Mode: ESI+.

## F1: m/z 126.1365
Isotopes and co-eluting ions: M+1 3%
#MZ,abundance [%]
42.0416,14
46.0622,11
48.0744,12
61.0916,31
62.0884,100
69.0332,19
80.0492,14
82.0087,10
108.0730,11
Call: Not annotated. RT 527 s. Collision energy 35.

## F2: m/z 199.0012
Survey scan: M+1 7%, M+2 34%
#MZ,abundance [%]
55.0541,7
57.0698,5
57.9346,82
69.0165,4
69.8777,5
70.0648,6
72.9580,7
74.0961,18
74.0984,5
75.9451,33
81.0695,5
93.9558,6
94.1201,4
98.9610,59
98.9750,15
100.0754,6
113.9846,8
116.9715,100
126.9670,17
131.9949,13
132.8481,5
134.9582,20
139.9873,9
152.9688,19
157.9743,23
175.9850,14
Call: Reads as inorganic or metal-containing ion. RT 528 s. Collision energy 35.

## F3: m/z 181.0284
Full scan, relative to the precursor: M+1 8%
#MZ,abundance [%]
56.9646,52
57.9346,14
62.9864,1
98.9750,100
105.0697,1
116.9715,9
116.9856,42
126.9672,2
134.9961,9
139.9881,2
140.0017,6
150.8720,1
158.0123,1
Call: Reads as inorganic or metal-containing ion. RT 528 s. Collision energy 35.

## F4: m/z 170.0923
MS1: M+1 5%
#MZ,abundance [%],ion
41.0385,3,
42.0336,4,C2H4N+
55.0540,1,
56.0492,14,C3H6N+
57.0700,1,
59.0602,3,
67.0414,2,
68.0492,18,C4H6N+
70.0648,4,C4H8N+
80.0493,2,
81.0444,11,C4H5N2+ (piece *c1cn(C)cn1)
82.0522,2,
83.0601,53,C4H7N2+ (piece *c1cn(C)cn1)
87.0895,1,
95.0600,9,C5H7N2+ (piece *Cc1cn(C)cn1)
96.0678,44,
97.0757,15,C5H9N2+ (piece *Cc1cn(C)cn1)
107.0600,2,
109.0756,28,C6H9N2+ (loss of CH3NO2)
111.0913,6,C6H11N2+ (loss of CHNO2)
124.0865,100,C6H10N3+ (loss of CH2O2)
125.0706,2,
126.1025,2,
170.0919,15,C7H12N3O2+ precursor
Call: [M+H]+ of C7H11N3O2, probably 1-Methyl-L-histidine, Cn1cnc(CC(N)C(=O)O)c1. Likely class: Carboxylic acids and derivatives. RT 528 s. Collision energy 35.
Ranked candidates for C7H11N3O2 [M+H]+: 1-Methyl-L-histidine, Cn1cnc(CC(N)C(=O)O)c1 (0.88); something else (0.12)

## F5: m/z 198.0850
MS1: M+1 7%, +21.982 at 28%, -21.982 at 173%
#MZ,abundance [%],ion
44.0493,27,C2H6N+
57.9347,43,
59.0602,45,C2H7N2+
60.0806,25,C3H10N+
62.9815,33,
70.0649,100,C4H8N+
73.9374,23,
76.0091,22,
91.0541,37,
95.0601,86,C5H7N2+
97.0641,25,
116.9716,40,
116.9917,31,
140.1067,33,
153.0630,29,C5H10N2NaO2+ (loss of CH3NO)
198.0844,32,C6H13N3NaO3+ precursor
Call: Tentatively Citrulline, NC(=O)NCCCC(N)C(=O)O (C6H13N3O3, [M+Na]+). Likely class: Carboxylic acids and derivatives. This scan alone may not settle the call. RT 529 s. Collision energy 35.
Ranked candidates for C6H13N3O3 [M+Na]+: Citrulline, NC(=O)NCCCC(N)C(=O)O (0.69); something else (0.31)

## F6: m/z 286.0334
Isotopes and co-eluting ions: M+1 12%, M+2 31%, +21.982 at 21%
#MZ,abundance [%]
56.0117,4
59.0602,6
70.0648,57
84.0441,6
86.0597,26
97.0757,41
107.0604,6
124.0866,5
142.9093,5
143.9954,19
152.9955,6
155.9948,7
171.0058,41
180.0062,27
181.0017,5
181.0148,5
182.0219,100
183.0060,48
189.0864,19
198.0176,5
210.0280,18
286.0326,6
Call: Fragments with one fitting formula: 107.0604 C6H7N2+, 86.0597 C4H8NO+, 84.0441 C4H6NO+, 70.0648 C4H8N+, 59.0602 C2H7N2+. Often a marker: 70.0648 (proline immonium); isomers are possible. Candidate ion formulas, none certain: C8H9N5O5P+, score 0.25. RT 530 s. Collision energy 35.

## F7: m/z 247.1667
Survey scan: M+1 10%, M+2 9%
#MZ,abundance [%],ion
45.0334,3,
52.9005,2,
57.0697,3,
72.0805,2,
83.0601,3,
86.0963,4,C5H12N+
104.0223,2,
107.0600,3,
124.0865,100,C6H10N3+
148.0866,4,
Call: Best ion formula, uncertain: C12H19N6+. RT 530 s. Collision energy 35.

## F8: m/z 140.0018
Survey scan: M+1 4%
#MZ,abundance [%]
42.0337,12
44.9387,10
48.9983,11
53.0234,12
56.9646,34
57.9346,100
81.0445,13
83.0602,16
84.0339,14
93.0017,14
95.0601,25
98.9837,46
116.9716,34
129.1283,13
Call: Reads as inorganic or metal-containing ion. RT 531 s. Collision energy 35.

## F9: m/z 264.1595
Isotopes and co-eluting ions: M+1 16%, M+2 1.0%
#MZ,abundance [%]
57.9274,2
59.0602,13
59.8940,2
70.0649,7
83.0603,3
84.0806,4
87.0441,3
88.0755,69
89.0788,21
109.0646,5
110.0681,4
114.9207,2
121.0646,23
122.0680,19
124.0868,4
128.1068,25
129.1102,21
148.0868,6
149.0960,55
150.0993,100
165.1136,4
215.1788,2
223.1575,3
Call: Likely formula C15H21NO3 ([M+H]+, ion C15H22NO3+). Some main peaks are unassigned, so the spectrum may be mixed. RT 531 s. Collision energy 35.

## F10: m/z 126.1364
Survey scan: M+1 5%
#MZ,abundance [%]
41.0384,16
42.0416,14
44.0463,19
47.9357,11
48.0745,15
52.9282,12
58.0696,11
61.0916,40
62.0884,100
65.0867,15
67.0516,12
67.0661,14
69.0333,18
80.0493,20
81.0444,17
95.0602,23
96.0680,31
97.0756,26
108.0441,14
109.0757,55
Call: No annotation. RT 532 s. Collision energy 35.

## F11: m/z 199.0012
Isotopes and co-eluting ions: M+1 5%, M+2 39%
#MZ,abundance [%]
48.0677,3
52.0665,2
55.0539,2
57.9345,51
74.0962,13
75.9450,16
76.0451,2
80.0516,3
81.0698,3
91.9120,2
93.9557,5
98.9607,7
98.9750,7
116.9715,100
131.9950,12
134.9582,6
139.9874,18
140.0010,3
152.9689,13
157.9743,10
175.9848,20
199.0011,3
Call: Reads as inorganic or metal-containing ion. RT 532 s. Collision energy 35.

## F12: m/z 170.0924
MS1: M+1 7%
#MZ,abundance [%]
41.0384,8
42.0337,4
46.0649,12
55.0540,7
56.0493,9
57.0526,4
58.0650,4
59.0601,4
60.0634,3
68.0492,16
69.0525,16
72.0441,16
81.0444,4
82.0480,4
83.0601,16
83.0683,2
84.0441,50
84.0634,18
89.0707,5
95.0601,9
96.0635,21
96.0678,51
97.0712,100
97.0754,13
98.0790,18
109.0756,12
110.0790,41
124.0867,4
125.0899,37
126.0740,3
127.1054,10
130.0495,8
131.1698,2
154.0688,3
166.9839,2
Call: Composition C7H12N3O2+; not identified further. Some main peaks are unassigned, so the spectrum may be mixed. RT 533 s. Collision energy 35.

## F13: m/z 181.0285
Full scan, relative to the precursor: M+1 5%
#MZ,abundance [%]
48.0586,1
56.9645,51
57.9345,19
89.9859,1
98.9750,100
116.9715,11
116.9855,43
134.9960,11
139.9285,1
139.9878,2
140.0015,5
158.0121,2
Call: Reads as inorganic or metal-containing ion. RT 533 s. Collision energy 35.

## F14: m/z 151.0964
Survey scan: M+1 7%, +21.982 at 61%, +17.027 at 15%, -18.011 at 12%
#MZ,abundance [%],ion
42.0337,6,
43.0178,1,
45.0333,100,C2H5O+
89.0594,7,C4H9O2+ (piece *CCOCCO)
Call: [M+H]+ of C6H14O4, probably Triethylene glycol, OCCOCCOCCO. Likely class: Organooxygen compounds. RT 534 s. Collision energy 35.
Ranked candidates for C6H14O4 [M+H]+: Triethylene glycol, OCCOCCOCCO (0.77); something else (0.23)

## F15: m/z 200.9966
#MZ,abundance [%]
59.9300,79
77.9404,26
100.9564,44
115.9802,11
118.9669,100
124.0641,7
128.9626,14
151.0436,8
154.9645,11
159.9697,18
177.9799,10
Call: Reads as inorganic or metal-containing ion. RT 534 s. Collision energy 35.

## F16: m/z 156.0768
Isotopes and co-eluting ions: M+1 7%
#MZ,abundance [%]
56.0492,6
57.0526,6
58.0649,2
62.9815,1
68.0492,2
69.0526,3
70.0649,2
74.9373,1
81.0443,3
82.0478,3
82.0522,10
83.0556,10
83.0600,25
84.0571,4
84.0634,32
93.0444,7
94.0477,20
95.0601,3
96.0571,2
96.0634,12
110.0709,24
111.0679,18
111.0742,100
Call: Composition C6H10N3O2+; not identified further. Some main peaks are unassigned, so the spectrum may be mixed. RT 534 s. Collision energy 35.

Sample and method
Sample origin: Homo sapiens
Mass spectrometer: Thermo Orbitrap Fusion Lumos Tribrid
Treatment: CD19 CAR T cell therapy
Material: bone marrow serum
Method: HILIC positive
Time: day 28 after CAR T infusion
Clinical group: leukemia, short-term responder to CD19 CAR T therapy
Sample metadata: sample source: Bone marrow serum
Data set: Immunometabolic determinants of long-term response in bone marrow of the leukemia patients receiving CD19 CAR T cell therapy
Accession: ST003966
